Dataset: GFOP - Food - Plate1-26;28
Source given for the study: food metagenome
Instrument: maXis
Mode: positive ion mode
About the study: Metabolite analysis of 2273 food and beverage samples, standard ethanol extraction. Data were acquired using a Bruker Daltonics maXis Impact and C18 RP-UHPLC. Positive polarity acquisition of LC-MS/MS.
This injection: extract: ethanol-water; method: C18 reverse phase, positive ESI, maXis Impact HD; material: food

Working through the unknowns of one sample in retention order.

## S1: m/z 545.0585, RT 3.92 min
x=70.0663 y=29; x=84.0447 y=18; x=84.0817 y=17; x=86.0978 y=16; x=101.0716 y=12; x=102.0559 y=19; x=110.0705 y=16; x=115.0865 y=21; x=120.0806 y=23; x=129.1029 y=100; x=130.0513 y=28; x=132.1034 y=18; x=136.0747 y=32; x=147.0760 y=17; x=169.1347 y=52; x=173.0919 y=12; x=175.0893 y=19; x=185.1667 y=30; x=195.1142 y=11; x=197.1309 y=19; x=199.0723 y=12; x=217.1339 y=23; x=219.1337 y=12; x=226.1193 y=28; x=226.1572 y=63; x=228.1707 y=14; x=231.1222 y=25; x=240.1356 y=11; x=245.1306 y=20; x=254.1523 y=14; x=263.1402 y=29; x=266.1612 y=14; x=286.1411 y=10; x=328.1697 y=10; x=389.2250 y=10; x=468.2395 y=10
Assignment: Fragments with one fitting formula: 120.0806 C8H10N+, 115.0865 C5H11N2O+, 84.0447 C4H6NO+. Often a marker: 120.0806 (phenylalanine immonium), 84.0447 (glutamate or glutamine fragment); isomers are possible. No formula scored well. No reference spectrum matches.

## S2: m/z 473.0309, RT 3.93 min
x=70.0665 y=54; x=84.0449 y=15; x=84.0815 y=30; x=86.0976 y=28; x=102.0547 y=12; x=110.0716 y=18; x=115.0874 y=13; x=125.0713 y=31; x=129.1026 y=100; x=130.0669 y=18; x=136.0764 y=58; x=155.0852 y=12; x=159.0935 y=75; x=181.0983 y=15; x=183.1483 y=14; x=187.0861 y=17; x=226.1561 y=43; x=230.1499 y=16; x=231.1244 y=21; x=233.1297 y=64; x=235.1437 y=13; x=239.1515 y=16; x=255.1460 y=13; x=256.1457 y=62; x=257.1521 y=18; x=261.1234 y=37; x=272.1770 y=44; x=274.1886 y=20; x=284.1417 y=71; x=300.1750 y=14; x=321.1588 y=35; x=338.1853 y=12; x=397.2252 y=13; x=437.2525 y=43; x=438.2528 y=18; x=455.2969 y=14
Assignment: Fragments with one fitting formula: 129.1026 C6H13N2O+, 125.0713 C6H9N2O+, 84.0449 C4H6NO+. No formula scored well. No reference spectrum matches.

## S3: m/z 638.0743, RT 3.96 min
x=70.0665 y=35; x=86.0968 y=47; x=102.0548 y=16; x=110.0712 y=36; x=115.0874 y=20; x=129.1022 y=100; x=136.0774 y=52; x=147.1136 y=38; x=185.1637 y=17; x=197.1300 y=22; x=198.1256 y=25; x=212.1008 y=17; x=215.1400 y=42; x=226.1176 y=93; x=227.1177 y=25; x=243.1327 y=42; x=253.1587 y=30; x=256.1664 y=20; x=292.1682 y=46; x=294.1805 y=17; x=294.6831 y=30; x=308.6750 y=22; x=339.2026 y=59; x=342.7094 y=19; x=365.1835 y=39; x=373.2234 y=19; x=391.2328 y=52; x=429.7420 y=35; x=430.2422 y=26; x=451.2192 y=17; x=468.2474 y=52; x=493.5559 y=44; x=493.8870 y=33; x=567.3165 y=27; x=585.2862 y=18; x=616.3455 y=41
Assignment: Fragments with one fitting formula: 129.1022 C6H13N2O+, 110.0712 C5H8N3+, 86.0968 C5H12N+. Often a marker: 110.0712 (histidine immonium), 86.0968 (leucine or isoleucine immonium); isomers are possible. No formula scored well. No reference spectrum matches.
